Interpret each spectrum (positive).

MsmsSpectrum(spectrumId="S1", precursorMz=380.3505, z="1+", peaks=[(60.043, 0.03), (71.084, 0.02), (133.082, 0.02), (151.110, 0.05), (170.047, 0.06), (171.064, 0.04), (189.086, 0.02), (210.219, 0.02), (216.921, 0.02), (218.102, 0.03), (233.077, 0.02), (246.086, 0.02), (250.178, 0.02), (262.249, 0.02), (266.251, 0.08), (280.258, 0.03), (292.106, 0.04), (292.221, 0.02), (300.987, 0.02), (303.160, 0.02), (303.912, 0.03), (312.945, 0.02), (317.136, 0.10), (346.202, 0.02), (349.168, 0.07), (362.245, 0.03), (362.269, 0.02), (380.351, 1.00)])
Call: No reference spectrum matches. No formula scored well. Observed at 15.2 min.

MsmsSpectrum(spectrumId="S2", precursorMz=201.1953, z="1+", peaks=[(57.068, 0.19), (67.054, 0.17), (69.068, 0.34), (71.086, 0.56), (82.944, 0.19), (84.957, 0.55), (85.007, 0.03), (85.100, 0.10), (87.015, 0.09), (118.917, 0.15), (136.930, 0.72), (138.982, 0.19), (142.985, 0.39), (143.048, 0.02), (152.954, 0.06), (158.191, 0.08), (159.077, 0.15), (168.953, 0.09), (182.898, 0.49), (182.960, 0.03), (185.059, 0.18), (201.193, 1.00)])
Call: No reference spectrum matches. No formula scored well. Observed at 15.3 min.

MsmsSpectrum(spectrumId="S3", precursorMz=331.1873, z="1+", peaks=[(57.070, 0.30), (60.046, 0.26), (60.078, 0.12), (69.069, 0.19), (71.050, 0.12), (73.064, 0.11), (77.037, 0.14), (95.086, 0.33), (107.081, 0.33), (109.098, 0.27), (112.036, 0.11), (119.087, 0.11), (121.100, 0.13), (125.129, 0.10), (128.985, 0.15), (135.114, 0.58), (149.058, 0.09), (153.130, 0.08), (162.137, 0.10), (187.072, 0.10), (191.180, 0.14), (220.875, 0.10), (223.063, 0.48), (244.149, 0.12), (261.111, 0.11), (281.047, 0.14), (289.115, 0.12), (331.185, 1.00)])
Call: Ion formula probably C18H28NaO4+. Observed at 15.3 min.

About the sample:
Organism or sample type: Mus musculus
Mass spectrometer: 6545 Q-TOF LC/MS
Latitude and longitude as deposited: 40.00 N, 83.02 W
Material: bronchoalveolar lavage fluid
Treatment: sham (no EV treatment)
Extract: chloroform-methanol-water (1:3:1)
Health: ARDS model
Study: Metadata upload MSV000089900 -GNPS - Untargeted metabolomics of mice BALF (treatment of ARDS with engineered EVs) (POSITIVE mode)
MassIVE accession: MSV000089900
